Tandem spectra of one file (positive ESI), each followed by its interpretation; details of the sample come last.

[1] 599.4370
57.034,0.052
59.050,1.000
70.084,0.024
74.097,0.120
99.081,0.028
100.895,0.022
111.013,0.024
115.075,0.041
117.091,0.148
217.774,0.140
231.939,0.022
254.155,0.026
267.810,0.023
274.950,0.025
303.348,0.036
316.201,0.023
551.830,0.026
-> [M+H]+ of C30H62O11; a weak lead is PPG (10), CC(O)COC(C)COC(C)COC(C)COC(C)COC(C)COC(C)COC(C)COC(C)COC(C)CO or something close to it. Another ion of the same compound would help confirm this. (p = 0.56). Observed at 8.4 min.
Peaks: 57.034 C3H5O+; 59.050 C3H7O+; 115.075 C6H11O2+; 117.091 C6H13O2+

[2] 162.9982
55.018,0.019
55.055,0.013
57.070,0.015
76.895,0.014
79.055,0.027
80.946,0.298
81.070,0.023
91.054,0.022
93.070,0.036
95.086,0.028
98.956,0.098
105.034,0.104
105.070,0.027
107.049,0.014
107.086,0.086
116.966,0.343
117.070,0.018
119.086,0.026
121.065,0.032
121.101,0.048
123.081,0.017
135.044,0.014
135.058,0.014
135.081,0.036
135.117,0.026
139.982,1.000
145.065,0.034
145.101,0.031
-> Reads as inorganic or metal-containing ion. A better scan would help confirm this. (p = 0.78). Observed at 8.5 min.

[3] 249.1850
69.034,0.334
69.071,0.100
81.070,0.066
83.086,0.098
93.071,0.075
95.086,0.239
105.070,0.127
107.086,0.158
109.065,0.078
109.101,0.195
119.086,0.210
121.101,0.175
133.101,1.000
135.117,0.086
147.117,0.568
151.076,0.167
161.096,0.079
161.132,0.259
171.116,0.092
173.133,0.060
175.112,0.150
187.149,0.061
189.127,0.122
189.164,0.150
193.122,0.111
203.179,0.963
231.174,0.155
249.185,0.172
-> Ion C16H25O2+, likely [M+H]+ of C16H24O2; structure open. (p = 0.85). Observed at 8.5 min.
Peaks: 69.034 C4H5O+ (C12H20O lost); 69.071 C5H9+ (C11H16O2 lost); 81.070 C6H9+ (C10H16O2 lost); 83.086 C6H11+ (C10H14O2 lost); 93.071 C7H9+ (C9H16O2 lost); 95.086 C7H11+ (C9H14O2 lost); 105.070 C8H9+ (C8H16O2 lost); 107.086 C8H11+ (C8H14O2 lost); 109.065 C7H9O+ (C9H16O lost); 109.101 C8H13+ (C8H12O2 lost); 119.086 C9H11+ (C7H14O2 lost); 121.101 C9H13+ (C7H12O2 lost); 133.101 C10H13+ (C6H12O2 lost); 135.117 C10H15+ (C6H10O2 lost); 147.117 C11H15+ (C5H10O2 lost); 151.076 C9H11O2+ (C7H14 lost); 161.096 C11H13O+ (C5H12O lost); 161.132 C12H17+ (C4H8O2 lost); 173.133 C13H17+ (C3H8O2 lost); 175.112 C12H15O+ (C4H10O lost); 187.149 C14H19+ (C2H6O2 lost); 189.127 C13H17O+ (C3H8O lost); 189.164 C14H21+ (C2H4O2 lost); 203.179 C15H23+ (CH2O2 lost); 231.174 C16H23O+ (H2O lost); 249.185 C16H25O2+ (precursor)

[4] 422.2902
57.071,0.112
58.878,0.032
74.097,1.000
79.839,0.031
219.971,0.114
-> Tentative composition C24H40NO5+. (p = 0.85). Observed at 8.5 min.
Peaks: 57.071 C4H9+; 74.097 C4H12N+

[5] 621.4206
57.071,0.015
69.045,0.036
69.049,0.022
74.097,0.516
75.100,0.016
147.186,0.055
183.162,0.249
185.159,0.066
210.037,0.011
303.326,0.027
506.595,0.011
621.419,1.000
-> Tentative composition C30H62NaO11+. Another ion of the same compound would help confirm this. Observed at 8.3 min.

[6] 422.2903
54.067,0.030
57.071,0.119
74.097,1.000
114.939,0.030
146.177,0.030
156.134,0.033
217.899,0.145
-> Tentative composition C24H40NO5+. A better scan would help confirm this. (p = 0.85). Observed at 8.4 min.
Peaks: 57.071 C4H9+; 74.097 C4H12N+

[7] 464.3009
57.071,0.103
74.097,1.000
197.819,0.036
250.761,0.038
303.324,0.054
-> Tentative composition C26H42NO6+. A better scan would help confirm this. (p = 0.83). Observed at 8.5 min.
Peaks: 57.071 C4H9+; 74.097 C4H12N+

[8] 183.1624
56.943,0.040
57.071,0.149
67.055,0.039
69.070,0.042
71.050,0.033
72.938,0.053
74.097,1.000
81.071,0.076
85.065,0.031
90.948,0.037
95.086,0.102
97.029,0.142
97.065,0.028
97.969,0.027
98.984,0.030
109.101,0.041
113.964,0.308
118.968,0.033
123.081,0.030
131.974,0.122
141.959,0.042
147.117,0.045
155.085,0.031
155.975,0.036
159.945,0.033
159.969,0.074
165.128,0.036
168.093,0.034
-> Fragments with one fitting formula: 74.097 C4H12N+. No formula scored well. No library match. Observed at 8.5 min.

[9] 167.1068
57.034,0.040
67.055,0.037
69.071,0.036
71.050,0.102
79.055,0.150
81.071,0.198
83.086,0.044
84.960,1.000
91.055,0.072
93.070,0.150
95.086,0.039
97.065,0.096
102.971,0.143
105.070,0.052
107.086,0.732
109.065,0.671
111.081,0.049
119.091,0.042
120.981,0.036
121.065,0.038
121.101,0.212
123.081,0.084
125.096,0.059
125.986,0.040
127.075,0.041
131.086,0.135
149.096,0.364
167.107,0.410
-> Ion C10H15O2+, likely [M+H]+ of C10H14O2; structure open. (p = 0.82). Observed at 8.3 min.
Peaks: 57.034 C3H5O+ (C7H10O lost); 71.050 C4H7O+ (C6H8O lost); 79.055 C6H7+ (C4H8O2 lost); 81.071 C6H9+ (C4H6O2 lost); 83.086 C6H11+ (C4H4O2 lost); 91.055 C7H7+ (C3H8O2 lost); 93.070 C7H9+ (C3H6O2 lost); 97.065 C6H9O+ (C4H6O lost); 105.070 C8H9+ (C2H6O2 lost); 107.086 C8H11+ (C2H4O2 lost); 109.065 C7H9O+ (C3H6O lost); 111.081 C7H11O+ (C3H4O lost); 121.101 C9H13+ (CH2O2 lost); 123.081 C8H11O+ (C2H4O lost); 125.096 C8H13O+ (C2H2O lost); 127.075 C7H11O2+ (C3H4 lost); 131.086 C10H11+ (2 H2O lost); 149.096 C10H13O+ (H2O lost); 167.107 C10H15O2+ (precursor)

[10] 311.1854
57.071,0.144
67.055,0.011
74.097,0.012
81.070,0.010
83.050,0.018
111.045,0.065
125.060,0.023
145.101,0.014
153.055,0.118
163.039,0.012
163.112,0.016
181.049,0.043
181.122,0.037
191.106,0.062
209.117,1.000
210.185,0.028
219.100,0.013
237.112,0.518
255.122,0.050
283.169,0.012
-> Ion C17H27O5+, likely [M+H]+ of C17H26O5; structure open. (p = 0.89). Observed at 8.6 min.
Peaks: 57.071 C4H9+; 111.045 C6H7O2+; 153.055 C8H9O3+ (C9H18O2 lost); 181.049 C9H9O4+ (C8H18O lost); 191.106 C12H15O2+ (C5H12O3 lost); 209.117 C12H17O3+ (C5H10O2 lost); 237.112 C13H17O4+ (C4H10O lost)

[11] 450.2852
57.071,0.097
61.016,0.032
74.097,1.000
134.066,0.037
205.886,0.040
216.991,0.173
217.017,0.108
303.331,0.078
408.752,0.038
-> Tentative composition C25H40NO6+. A better scan would help confirm this. (p = 0.74). Observed at 8.4 min.
Peaks: 57.071 C4H9+

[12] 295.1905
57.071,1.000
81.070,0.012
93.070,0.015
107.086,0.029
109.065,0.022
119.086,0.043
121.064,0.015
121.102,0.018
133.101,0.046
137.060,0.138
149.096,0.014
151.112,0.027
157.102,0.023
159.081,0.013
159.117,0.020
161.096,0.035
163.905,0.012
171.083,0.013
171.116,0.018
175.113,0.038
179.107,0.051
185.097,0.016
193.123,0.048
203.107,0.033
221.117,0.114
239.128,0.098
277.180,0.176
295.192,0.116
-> [M+H]+ of C17H26O4; a weak lead is CC(C)(C)C1=CC(O)(CCC(=O)O)C=C(C(C)(C)C)C1=O or something close to it. (p = 0.57). Observed at 8.5 min.
Peaks: 57.071 C4H9+; 119.086 C9H11+ (C8H16O4 lost); 133.101 C10H13+ (C7H14O4 lost); 137.060 C8H9O2+ (C9H18O2 lost); 179.107 C11H15O2+ (C6H12O2 lost); 193.123 C12H17O2+ (C5H10O2 lost); 221.117 C13H17O3+ (C4H10O lost); 277.180 C17H25O3+ (H2O lost); 295.192 C17H27O4+ (precursor)
Structure candidates for C17H26O4 [M+H]+, most likely first: 25% CC(C)(C)C1=CC(O)(CCC(=O)O)C=C(C(C)(C)C)C1=O; 75% none of these

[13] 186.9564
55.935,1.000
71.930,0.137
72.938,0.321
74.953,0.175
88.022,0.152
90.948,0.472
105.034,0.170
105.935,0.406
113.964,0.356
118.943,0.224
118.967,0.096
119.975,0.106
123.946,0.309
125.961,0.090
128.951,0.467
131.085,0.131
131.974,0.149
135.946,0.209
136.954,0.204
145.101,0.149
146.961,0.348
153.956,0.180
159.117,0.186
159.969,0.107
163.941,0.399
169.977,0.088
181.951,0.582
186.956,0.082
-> Reads as inorganic or metal-containing ion. (p = 0.80). Observed at 8.4 min.

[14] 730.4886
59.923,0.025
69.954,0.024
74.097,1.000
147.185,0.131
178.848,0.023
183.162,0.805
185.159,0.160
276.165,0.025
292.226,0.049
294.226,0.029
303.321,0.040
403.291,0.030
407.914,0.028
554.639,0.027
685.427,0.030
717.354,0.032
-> Fragments with one fitting formula: 74.097 C4H12N+. Ranked ion formulas (unconfirmed): C42H68NO9+, score 0.32. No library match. Observed at 8.5 min.

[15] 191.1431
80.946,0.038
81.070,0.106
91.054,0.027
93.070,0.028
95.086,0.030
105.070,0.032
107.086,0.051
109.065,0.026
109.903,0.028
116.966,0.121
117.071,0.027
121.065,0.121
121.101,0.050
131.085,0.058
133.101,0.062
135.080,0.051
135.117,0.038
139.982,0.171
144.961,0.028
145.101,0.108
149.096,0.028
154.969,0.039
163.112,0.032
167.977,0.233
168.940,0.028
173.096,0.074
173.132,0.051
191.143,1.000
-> Ion formula C13H19O+; adduct and structure open. (p = 0.98). Observed at 8.5 min.
Peaks: 81.070 C6H9+ (C7H10O lost); 91.054 C7H7+ (C6H12O lost); 93.070 C7H9+ (C6H10O lost); 95.086 C7H11+ (C6H8O lost); 105.070 C8H9+ (C5H10O lost); 107.086 C8H11+ (C5H8O lost); 109.065 C7H9O+ (C6H10 lost); 117.071 C9H9+ (C4H10O lost); 121.065 C8H9O+ (C5H10 lost); 121.101 C9H13+ (C4H6O lost); 131.085 C10H11+ (C3H8O lost); 133.101 C10H13+ (C3H6O lost); 135.080 C9H11O+ (C4H8 lost); 135.117 C10H15+ (C3H4O lost); 145.101 C11H13+ (C2H6O lost); 149.096 C10H13O+ (C3H6 lost); 163.112 C11H15O+ (C2H4 lost); 173.132 C13H17+ (H2O lost); 191.143 C13H19O+ (precursor)

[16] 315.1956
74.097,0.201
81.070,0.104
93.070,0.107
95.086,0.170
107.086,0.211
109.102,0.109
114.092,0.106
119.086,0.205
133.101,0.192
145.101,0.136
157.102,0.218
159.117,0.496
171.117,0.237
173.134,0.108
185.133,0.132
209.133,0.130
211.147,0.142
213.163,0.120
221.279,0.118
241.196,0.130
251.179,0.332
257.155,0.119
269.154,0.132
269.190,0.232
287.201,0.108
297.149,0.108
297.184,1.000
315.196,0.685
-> Ion formula C20H27O3+; adduct and structure open. (p = 1.00). Observed at 8.4 min.
Peaks: 81.070 C6H9+; 93.070 C7H9+; 95.086 C7H11+; 107.086 C8H11+; 109.102 C8H13+; 119.086 C9H11+ (C11H16O3 lost); 133.101 C10H13+ (C10H14O3 lost); 145.101 C11H13+ (C9H14O3 lost); 157.102 C12H13+ (C8H14O3 lost); 159.117 C12H15+ (C8H12O3 lost); 171.117 C13H15+ (C7H12O3 lost); 173.134 C13H17+ (C7H10O3 lost); 185.133 C14H17+ (C6H10O3 lost); 209.133 C16H17+ (C4H10O3 lost); 241.196 C18H25+ (C2H2O3 lost); 257.155 C17H21O2+ (C3H6O lost); 269.154 C18H21O2+ (C2H6O lost); 269.190 C19H25O+ (CH2O2 lost); 287.201 C19H27O2+ (CO lost); 315.196 C20H27O3+ (precursor)

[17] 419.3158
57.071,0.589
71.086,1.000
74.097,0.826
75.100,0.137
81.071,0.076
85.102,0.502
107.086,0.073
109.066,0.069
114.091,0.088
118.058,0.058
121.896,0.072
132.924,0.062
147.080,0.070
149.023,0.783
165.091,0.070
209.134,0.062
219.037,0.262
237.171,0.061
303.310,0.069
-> Ion C26H43O4+, likely [M+H]+ of C26H42O4; structure open. Likely class: Benzene and substituted derivatives. (p = 0.90). Observed at 8.3 min.
Peaks: 57.071 C4H9+; 71.086 C5H11+; 81.071 C6H9+; 85.102 C6H13+; 107.086 C8H11+; 109.066 C7H9O+; 147.080 C10H11O+; 149.023 C8H5O3+; 165.091 C10H13O2+; 209.134 C16H17+
Structure candidates for C26H42O4 [M+H]+, most likely first: 30% Diisononyl phthalate, CC(C)CCCCCCOC(=O)c1ccccc1C(=O)OCCCCCCC(C)C; 5% Bis(3,5,5-trimethylhexyl) phthalate, CC(CCOC(=O)c1ccccc1C(=O)OCCC(C)CC(C)(C)C)CC(C)(C)C; 3% bis(2,4-dimethylheptyl) benzene-1,2-dicarboxylate, CCCC(C)CC(C)COC(=O)c1ccccc1C(=O)OCC(C)CC(C)CCC; 62% none of these

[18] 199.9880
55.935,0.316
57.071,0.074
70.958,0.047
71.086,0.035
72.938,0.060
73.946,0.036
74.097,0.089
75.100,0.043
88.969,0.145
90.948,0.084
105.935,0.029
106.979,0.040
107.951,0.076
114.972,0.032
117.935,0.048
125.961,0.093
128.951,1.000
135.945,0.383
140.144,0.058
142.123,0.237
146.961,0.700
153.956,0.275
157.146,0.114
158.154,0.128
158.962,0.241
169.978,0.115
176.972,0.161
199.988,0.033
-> Reads as inorganic or metal-containing ion. (p = 0.80). Observed at 8.5 min.

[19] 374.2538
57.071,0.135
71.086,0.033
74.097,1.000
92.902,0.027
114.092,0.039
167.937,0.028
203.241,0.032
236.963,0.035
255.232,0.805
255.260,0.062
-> Tentative composition C19H36NO6+. (p = 0.82). Observed at 8.5 min.
Peaks: 57.071 C4H9+; 74.097 C4H12N+

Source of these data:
Source given for the study: environmental samples
Instrument: Q Exactive HF
Preparation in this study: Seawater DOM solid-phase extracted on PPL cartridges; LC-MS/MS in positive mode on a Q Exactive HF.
Run details: setting: incubation experiment E1; material: seawater dissolved organic matter; extract: PPL solid-phase extraction; method: LC-MS/MS positive mode, Q Exactive HF
Data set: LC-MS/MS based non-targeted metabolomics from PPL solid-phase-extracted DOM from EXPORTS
Keywords: DOM, LC-MS/MS
